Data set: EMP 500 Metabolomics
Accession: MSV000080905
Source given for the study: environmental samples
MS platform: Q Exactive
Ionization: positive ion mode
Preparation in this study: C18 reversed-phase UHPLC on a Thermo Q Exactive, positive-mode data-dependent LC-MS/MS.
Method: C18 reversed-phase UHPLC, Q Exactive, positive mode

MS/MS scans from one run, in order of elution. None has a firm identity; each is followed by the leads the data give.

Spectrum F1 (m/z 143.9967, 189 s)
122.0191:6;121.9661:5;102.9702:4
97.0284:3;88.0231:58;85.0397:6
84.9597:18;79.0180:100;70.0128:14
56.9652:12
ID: Small ions: 79.0180 C5H3O+.

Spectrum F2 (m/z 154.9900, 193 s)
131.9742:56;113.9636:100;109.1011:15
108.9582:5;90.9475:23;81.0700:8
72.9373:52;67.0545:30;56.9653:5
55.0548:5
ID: Reads as inorganic or metal-containing ion.

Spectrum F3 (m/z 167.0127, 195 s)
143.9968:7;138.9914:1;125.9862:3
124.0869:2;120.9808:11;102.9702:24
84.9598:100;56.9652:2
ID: Reads as inorganic or metal-containing ion.

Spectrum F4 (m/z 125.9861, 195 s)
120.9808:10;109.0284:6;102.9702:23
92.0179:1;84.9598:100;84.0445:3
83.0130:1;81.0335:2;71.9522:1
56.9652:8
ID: Reads as calcium adduct ion (CaC3H4NO2+).

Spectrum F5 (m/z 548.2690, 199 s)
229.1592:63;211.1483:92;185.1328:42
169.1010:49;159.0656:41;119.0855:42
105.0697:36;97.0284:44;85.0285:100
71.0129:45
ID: Best ion formula, uncertain: C25H42NO12+.
Annotated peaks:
- m/z 71.0129 C3H3O2+
- m/z 85.0285 C4H5O2+
- m/z 97.0284 C5H5O2+
- m/z 105.0697 C8H9+
- m/z 119.0855 C9H11+
- m/z 159.0656 C7H11O4+
- m/z 169.1010 C13H13+
- m/z 185.1328 C14H17+
- m/z 211.1483 C16H19+
- m/z 229.1592 C16H21O+

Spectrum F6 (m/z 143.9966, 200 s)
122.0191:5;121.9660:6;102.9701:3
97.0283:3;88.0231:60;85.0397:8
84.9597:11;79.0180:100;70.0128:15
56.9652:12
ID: Small ions: 79.0180 C5H3O+.

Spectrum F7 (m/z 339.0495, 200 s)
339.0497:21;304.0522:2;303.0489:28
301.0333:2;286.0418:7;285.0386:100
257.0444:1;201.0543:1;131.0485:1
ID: Best ion formula, uncertain: C18H11O7+.
Annotated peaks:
- m/z 285.0386 C15H9O6+
- m/z 339.0497 C18H11O7+ (precursor)

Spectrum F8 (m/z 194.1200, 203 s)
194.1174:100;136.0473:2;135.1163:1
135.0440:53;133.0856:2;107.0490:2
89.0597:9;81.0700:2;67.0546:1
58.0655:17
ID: C11H16NO2+; most likely C11H15NO2 as [M+H]+. No structure assigned.
Annotated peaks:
- m/z 58.0655 C3H8N+
- m/z 107.0490 C7H7O+
- m/z 135.0440 C8H7O2+
- m/z 194.1174 C11H16NO2+ (precursor)
Structure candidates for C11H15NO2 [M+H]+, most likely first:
- 0.20 Butyl 4-aminobenzoate, CCCCOC(=O)c1ccc(N)cc1
- 0.04 pentyl pyridine-4-carboxylate, CCCCCOC(=O)c1ccncc1
- 0.76 not listed
